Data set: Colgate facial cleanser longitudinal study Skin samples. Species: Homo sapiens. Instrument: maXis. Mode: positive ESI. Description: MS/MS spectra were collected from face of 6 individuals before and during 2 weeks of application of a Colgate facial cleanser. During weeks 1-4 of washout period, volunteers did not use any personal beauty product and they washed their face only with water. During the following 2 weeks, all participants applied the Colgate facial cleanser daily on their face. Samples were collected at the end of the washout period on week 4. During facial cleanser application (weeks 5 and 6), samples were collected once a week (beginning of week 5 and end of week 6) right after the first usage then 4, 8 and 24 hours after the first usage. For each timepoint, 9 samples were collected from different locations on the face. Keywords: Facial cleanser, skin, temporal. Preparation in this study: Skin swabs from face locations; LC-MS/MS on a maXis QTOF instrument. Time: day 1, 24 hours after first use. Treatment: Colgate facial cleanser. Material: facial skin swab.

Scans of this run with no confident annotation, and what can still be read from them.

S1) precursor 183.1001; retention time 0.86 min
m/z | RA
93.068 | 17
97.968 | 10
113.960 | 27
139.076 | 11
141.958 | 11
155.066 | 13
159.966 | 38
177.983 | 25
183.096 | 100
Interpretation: Reads as inorganic or metal-containing ion. (p = 0.80)

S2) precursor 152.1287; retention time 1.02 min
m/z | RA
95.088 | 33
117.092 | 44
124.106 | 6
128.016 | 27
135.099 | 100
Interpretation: Tentative composition C6H18NO3+. This scan alone may not settle the call.

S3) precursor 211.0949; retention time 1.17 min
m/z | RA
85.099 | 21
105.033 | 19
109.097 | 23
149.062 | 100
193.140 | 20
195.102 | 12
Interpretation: Tentative composition C11H15O4+. Much of the strong signal is not assigned to this ion.

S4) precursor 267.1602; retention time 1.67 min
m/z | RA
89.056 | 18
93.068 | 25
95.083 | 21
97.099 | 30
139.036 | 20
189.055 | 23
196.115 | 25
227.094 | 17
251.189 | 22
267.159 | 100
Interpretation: Tentative composition C15H23O4+. This scan alone may not settle the call.

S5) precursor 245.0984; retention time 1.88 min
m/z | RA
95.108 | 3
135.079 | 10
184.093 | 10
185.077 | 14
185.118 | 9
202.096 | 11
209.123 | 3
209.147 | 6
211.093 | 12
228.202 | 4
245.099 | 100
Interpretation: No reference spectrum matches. No confident formula. Precursor loses HCl to 209.123, C2H4O2 to 185.077.

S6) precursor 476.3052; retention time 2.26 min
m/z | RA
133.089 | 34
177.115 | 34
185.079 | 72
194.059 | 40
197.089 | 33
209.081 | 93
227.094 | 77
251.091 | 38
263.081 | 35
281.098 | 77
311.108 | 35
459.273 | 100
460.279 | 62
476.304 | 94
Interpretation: Tentative composition C20H46NO11+. This scan alone may not settle the call.

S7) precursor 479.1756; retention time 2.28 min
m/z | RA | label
178.066 | 16 | 
185.079 | 96 | C9H13O4+
197.079 | 25 | C10H13O4+
209.080 | 100 | C11H13O4+
227.091 | 94 | C11H15O5+
251.091 | 29 | C13H15O5+
263.096 | 18 | 
281.101 | 66 | C14H17O6+ loss of C6H14O7
293.102 | 21 | 
299.107 | 25 | 
311.110 | 24 | C15H19O7+ loss of C5H12O6
317.120 | 47 | C14H21O8+ loss of C6H10O5
459.283 | 32 | 
476.309 | 31 | 
Interpretation: Likely Kelampayoside A, COc1cc(OC2OC(COC3OCC(O)(CO)C3O)C(O)C(O)C2O)cc(OC)c1OC or a close isomer (C20H30O13, [M+H]+). Likely class: Organooxygen compounds. (p = 0.84).
Possible structures for C20H30O13 [M+H]+ (probability): Kelampayoside A, COc1cc(OC2OC(COC3OCC(O)(CO)C3O)C(O)C(O)C2O)cc(OC)c1OC, p=0.23; COc1cc(OC2OC(COC3OCC(O)C(O)C3O)C(O)C(O)C2O)cc(OC)c1OC, p=0.03; not listed, p=0.74

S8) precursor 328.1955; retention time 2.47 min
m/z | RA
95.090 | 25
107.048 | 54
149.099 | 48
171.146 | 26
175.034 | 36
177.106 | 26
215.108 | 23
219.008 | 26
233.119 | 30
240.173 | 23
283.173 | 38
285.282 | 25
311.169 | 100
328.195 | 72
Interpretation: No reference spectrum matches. Tentative formulas, best first: C17H30NO3S+ (37% of fragment height). Precursor loses NH3 to 311.169, CH3NO to 283.173.

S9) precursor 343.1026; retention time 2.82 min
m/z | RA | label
99.083 | 6 | 
145.049 | 6 | C6H9O4+ loss of C9H10O5
163.077 | 22 | 
181.049 | 100 | C9H9O4+ loss of C6H10O5
182.053 | 9 | 
185.168 | 10 | 
199.060 | 15 | C9H11O5+ loss of C6H8O4
213.159 | 14 | 
283.146 | 9 | 
325.090 | 15 | C15H17O8+ loss of H2O
326.089 | 7 | 
341.152 | 6 | 
341.203 | 5 | 
343.101 | 11 | C15H19O9+ precursor
Interpretation: Tentative composition C15H19O9+. (p = 0.84)

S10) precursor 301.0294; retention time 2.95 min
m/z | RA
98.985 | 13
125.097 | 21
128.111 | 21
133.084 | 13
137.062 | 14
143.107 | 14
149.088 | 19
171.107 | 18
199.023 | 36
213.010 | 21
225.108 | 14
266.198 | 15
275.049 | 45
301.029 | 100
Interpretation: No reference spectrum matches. No confident formula.

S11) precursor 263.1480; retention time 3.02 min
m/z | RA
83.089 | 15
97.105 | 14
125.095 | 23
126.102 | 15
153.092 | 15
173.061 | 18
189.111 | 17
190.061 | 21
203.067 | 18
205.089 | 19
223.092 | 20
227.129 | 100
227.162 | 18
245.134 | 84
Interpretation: Tentatively the lipid MG 9:1;O2 (C12H22O6, [M+H]+).

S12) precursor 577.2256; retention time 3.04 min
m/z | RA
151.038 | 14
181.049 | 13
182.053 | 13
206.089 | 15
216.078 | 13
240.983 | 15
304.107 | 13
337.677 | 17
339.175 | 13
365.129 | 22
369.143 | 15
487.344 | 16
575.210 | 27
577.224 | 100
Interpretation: Tentative composition C27H38NaO12+. This scan alone may not settle the call.

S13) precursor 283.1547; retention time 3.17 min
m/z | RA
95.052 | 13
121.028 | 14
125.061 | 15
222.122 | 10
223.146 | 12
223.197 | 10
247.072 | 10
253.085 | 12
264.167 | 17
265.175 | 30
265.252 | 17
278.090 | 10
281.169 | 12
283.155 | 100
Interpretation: Tentative composition C15H23O5+. This scan alone may not settle the call.

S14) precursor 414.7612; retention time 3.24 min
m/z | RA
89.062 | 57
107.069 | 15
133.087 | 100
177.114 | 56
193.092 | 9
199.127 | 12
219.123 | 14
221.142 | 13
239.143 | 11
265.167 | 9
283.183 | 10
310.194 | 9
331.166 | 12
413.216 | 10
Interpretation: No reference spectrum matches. No confident formula. Low-mass fragments fit 107.069 C4H11O3+.

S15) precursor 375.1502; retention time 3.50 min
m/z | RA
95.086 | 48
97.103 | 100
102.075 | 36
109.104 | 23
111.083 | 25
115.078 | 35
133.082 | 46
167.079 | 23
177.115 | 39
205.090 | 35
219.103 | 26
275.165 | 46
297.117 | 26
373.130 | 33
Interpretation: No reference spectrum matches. No confident formula. Low-mass fragments fit 95.086 C7H11+.

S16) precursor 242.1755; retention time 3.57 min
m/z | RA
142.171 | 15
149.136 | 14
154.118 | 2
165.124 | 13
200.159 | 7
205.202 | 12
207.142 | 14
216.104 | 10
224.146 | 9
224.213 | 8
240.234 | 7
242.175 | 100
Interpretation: Tentative composition C13H24NO3+. This scan alone may not settle the call.

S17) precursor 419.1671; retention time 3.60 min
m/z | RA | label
89.061 | 40 | 
133.087 | 30 | 
167.074 | 19 | 
173.064 | 30 | 
190.066 | 18 | 
205.086 | 100 | C12H13O3+
206.091 | 14 | 
217.087 | 63 | C13H13O3+
235.097 | 93 | C13H15O4+ loss of C9H12O4
265.105 | 71 | C14H17O5+ loss of C8H10O3
315.081 | 13 | 
383.143 | 33 | 
401.165 | 31 | 
402.150 | 16 | 
Interpretation: [M+H]+ of C22H26O8; a weak lead is syringaresinol, COc1cc(C2OCC3C(c4cc(OC)c(O)c(OC)c4)OCC23)cc(OC)c1O or something close to it. (p = 0.55).
Possible structures for C22H26O8 [M+H]+ (probability): syringaresinol, COc1cc(C2OCC3C(c4cc(OC)c(O)c(OC)c4)OCC23)cc(OC)c1O, p=0.34; not listed, p=0.66

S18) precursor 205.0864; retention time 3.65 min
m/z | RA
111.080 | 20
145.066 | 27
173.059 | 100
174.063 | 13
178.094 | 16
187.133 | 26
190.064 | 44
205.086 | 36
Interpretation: Tentative composition C12H13O3+. This scan alone may not settle the call.

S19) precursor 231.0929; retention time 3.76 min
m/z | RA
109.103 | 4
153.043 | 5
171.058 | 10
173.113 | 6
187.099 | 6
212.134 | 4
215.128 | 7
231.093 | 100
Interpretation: Tentative composition C13H15N2S+. This scan alone may not settle the call.

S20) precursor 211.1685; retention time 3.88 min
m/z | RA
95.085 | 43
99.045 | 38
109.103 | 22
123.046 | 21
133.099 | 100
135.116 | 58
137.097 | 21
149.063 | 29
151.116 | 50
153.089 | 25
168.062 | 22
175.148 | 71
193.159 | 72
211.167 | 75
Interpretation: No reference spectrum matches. No confident formula. Precursor loses H2O to 193.159, 2 H2O to 175.148. Low-mass fragments fit 99.045 C5H7O2+, 95.085 C7H11+.

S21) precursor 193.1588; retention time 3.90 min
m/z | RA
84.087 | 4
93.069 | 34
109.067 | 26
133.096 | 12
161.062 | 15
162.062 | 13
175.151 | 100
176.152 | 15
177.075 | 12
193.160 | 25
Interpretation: Tentative composition C13H21O+.

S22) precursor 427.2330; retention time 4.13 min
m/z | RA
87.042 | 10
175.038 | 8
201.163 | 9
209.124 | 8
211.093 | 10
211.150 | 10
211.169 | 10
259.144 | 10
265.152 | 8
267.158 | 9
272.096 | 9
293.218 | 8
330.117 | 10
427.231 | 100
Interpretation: Ion formula C20H36NaO8+; adduct and structure open. This ion alone may not settle the call.

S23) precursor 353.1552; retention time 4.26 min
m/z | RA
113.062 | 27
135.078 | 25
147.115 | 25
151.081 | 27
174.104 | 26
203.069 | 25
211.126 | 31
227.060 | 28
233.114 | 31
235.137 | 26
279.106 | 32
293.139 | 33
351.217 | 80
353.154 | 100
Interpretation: Tentative composition C16H26NaO7+. This scan alone may not settle the call.

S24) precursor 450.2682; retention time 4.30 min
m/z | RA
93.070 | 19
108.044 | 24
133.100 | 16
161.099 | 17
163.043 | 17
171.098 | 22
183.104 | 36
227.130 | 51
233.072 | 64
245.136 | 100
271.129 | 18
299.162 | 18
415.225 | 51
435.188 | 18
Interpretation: Ion formula C21H40NO9+; adduct and structure open. This scan alone may not settle the call. Much of the strong signal is not assigned to this ion.

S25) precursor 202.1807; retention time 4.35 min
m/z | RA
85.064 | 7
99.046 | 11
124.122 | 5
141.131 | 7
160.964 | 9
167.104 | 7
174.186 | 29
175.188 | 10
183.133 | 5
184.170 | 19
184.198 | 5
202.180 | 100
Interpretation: C11H24NO2+; most likely C11H23NO2 as [M+H]+. No structure assigned.

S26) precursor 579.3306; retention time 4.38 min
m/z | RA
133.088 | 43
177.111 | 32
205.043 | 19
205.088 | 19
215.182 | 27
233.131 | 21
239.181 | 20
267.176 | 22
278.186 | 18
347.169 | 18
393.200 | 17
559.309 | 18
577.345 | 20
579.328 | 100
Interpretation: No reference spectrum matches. No confident formula.

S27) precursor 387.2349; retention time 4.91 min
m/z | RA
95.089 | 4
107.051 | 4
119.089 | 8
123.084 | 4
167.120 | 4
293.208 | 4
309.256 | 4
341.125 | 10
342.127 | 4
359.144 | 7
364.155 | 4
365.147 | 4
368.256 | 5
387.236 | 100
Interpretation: Ion formula C18H36NaO7+; adduct and structure open. This ion alone may not settle the call.

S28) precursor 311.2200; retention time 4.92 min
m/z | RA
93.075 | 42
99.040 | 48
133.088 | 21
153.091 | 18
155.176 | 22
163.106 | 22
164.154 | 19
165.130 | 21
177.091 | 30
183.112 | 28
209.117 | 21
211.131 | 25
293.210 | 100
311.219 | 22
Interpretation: Tentative composition C18H31O4+. Much of the strong signal is not assigned to this ion.

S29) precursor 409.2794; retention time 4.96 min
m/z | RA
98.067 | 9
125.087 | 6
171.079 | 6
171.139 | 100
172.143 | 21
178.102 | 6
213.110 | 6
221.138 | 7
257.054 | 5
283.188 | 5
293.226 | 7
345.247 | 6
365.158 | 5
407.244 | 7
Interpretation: Ion formula C20H41O8+; adduct and structure open. This scan alone may not settle the call.
